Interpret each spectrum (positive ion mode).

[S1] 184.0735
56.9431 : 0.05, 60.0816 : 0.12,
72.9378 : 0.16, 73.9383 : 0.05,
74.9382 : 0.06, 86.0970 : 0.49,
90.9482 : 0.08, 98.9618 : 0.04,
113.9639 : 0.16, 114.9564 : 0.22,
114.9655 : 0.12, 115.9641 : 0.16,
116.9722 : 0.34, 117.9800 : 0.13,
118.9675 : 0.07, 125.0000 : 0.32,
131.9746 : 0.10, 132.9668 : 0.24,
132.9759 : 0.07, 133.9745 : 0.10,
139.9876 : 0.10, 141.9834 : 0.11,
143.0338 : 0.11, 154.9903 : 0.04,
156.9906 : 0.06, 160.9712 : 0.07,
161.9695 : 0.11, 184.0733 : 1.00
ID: Ion formula C5H15NO4P+; adduct and structure open. Possibly formed in the source. Retention 12.4 min.

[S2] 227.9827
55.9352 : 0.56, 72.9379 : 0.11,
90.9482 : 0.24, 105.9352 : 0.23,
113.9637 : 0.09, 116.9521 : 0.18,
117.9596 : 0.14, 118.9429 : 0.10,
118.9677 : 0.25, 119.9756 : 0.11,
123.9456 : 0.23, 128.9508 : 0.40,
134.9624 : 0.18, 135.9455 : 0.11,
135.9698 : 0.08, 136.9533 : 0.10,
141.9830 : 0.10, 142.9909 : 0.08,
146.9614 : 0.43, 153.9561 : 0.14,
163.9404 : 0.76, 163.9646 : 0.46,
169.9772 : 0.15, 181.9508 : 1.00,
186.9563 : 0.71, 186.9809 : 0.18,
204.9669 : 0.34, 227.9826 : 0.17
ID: Reads as inorganic or metal-containing ion. Retention 12.9 min.

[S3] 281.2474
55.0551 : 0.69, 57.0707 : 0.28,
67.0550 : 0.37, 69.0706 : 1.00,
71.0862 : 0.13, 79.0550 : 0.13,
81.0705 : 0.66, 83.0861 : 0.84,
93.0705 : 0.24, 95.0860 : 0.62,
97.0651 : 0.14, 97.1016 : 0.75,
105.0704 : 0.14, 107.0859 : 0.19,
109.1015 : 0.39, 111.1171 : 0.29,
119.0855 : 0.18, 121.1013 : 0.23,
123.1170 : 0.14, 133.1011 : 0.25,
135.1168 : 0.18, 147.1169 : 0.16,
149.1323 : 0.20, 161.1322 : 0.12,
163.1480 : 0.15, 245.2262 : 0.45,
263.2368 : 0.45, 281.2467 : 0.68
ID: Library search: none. Candidate ion formulas, none certain: C18H33O2+, score 0.94. Assuming C18H33O2+: main product ions: 163.1480 C12H19+, 149.1323 C11H17+, 147.1169 C11H15+, 135.1168 C10H15+, 133.1011 C10H13+, 123.1170 C9H15+, 121.1013 C9H13+, 119.0855 C9H11+, 111.1171 C8H15+, 109.1015 C8H13+, 107.0859 C8H11+, 105.0704 C8H9+, 97.1016 C7H13+, 97.0651 C6H9O+, 95.0860 C7H11+, 93.0705 C7H9+, 83.0861 C6H11+, 81.0705 C6H9+, 79.0550 C6H7+, 71.0862 C5H11+, 69.0706 C5H9+, 67.0550 C5H7+, 57.0707 C4H9+, 55.0551 C4H7+. Precursor loses H2O to 263.2368, 2 H2O to 245.2262. Retention 11.8 min.

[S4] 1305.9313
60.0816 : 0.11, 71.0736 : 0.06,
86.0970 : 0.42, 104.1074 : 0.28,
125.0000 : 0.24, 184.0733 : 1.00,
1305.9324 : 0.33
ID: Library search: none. No confident formula. By mass alone: 104.1074 C5H14NO+, 86.0970 C5H12N+. Possible markers: 104.1074 (choline). Retention 12.7 min.

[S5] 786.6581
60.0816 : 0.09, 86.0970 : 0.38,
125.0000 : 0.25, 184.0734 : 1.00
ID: Likely the lipid SM 40:2;O2 (C45H89N2O6P, [M+H]+). What was isolated is the M+1 isotope of that ion. Retention 12.1 min.

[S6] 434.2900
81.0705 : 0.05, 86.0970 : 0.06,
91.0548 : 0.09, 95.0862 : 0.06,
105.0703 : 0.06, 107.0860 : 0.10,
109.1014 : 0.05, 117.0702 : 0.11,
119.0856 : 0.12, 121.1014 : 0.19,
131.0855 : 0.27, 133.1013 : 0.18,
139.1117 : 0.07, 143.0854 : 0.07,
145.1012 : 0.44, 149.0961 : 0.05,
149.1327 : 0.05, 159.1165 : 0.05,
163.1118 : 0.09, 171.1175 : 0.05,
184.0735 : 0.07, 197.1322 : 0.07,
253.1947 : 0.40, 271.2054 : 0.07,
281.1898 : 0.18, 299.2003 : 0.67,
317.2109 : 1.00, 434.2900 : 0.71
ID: C25H40NO5+; most likely C25H36O5 as [M+NH4]+. No structure assigned. Retention 11.8 min.

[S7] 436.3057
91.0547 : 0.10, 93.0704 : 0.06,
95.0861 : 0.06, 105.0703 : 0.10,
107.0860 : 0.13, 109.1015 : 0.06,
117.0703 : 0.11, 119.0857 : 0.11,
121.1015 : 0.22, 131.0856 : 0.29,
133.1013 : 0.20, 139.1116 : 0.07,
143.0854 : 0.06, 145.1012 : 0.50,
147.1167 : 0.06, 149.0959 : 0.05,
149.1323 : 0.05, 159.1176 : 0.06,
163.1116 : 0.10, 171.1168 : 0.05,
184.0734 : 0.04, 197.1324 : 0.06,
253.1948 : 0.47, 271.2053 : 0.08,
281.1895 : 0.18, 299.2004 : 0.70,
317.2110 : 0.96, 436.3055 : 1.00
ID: C25H42NO5+; most likely C25H38O5 as [M+NH4]+. No structure assigned. Retention 12.2 min.

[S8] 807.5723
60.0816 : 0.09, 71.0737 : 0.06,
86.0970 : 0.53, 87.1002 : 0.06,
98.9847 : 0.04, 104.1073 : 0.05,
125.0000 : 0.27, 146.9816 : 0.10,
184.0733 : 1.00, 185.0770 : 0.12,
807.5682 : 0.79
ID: Likely the lipid PC 38:6 (C46H80NO8P, [M+H]+). What was isolated is the M+1 isotope of that ion. Retention 12.5 min.

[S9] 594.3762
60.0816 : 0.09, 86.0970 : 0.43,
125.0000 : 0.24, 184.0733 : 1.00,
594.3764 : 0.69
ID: Likely the lipid PC 21:1;O (C29H57NO9P, [M]+). Retention 12.0 min.
Annotated peaks: 60.0816 C3H10N+; 86.0970 C5H12N+; 125.0000 C2H6O4P+; 184.0733 C5H15NO4P+; 594.3764 C29H57NO9P+ precursor

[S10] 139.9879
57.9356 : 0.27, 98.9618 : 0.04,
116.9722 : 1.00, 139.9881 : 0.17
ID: Reads as inorganic or metal-containing ion. Retention 12.1 min.

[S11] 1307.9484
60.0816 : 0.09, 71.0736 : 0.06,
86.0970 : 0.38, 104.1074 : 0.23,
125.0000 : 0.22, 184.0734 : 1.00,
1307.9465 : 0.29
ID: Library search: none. No confident formula. By mass alone: 104.1074 C5H14NO+, 86.0970 C5H12N+. Possible markers: 104.1074 (choline). Retention 12.7 min.

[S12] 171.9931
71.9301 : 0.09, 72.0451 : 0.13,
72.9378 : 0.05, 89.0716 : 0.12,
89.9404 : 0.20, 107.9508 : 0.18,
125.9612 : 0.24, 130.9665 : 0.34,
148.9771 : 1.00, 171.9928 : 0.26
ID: Reads as inorganic or metal-containing ion. Retention 12.0 min.

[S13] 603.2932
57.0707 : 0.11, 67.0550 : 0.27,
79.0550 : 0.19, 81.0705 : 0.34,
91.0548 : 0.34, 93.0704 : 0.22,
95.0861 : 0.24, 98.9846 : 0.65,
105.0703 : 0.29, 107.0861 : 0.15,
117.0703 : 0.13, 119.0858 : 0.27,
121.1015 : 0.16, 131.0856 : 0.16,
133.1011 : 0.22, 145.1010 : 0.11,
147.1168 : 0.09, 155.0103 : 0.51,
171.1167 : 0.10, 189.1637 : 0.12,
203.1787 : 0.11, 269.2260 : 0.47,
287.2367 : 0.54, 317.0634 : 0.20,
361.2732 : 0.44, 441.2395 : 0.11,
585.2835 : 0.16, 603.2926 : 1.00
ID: Best ion formula, uncertain: C29H48O11P+. Retention 12.2 min.
Annotated peaks: 57.0707 C4H9+; 67.0550 C5H7+; 79.0550 C6H7+; 81.0705 C6H9+; 91.0548 C7H7+; 93.0704 C7H9+; 95.0861 C7H11+; 98.9846 H4O4P+; 105.0703 C8H9+; 107.0861 C8H11+; 117.0703 C9H9+; 119.0858 C9H11+; 121.1015 C9H13+; 131.0856 C10H11+; 133.1011 C10H13+; 145.1010 C11H13+; 147.1168 C11H15+; 155.0103 C3H8O5P+; 171.1167 C13H15+; 189.1637 C14H21+; 317.0634 C9H18O10P+; 585.2835 C29H46O10P+; 603.2926 C29H48O11P+ precursor

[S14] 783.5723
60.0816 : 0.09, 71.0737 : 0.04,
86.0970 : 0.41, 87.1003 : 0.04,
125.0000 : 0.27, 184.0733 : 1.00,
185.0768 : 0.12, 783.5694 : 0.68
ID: Best ion formula, uncertain: C42H82NNaO8P+. What was isolated is the M+1 isotope of that ion. Retention 12.6 min.

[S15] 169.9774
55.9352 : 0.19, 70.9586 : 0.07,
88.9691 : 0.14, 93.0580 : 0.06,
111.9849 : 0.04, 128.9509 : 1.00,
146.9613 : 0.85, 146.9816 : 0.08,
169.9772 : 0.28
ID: Reads as inorganic or metal-containing ion. Retention 12.0 min.

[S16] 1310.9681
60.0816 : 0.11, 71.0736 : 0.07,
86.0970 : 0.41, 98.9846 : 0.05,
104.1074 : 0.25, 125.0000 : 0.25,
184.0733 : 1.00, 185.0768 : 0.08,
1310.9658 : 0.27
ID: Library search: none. No confident formula. By mass alone: 104.1074 C5H14NO+, 86.0970 C5H12N+. Possible markers: 104.1074 (choline). Retention 12.8 min.

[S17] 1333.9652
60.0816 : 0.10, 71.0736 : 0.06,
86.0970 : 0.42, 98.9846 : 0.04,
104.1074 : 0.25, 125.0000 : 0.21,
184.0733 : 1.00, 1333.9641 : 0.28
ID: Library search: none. No confident formula. By mass alone: 104.1074 C5H14NO+, 86.0970 C5H12N+. Possible markers: 104.1074 (choline). Retention 12.8 min.

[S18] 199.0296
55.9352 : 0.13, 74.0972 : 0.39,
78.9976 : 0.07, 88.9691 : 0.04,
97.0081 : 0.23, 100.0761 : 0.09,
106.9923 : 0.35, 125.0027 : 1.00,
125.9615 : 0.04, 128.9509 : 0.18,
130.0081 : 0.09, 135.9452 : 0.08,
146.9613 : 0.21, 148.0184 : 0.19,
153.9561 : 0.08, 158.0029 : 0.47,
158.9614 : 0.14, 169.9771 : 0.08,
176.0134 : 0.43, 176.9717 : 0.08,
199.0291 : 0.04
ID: Reads as inorganic or metal-containing ion. A better scan would help confirm this. Retention 12.9 min.

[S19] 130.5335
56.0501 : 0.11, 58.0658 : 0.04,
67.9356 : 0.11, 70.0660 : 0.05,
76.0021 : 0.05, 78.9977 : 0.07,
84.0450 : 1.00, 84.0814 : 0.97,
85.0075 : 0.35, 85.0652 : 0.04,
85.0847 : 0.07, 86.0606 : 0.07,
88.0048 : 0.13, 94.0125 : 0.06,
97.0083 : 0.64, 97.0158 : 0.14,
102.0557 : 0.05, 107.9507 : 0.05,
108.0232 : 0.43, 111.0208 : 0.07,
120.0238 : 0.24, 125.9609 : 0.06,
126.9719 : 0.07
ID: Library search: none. No confident formula. Retention 12.4 min.

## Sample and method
Organism: Homo sapiens
Study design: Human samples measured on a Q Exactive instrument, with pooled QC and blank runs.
Method: Q Exactive
Study: data grenoble-08-06-2020-blabla
Accession: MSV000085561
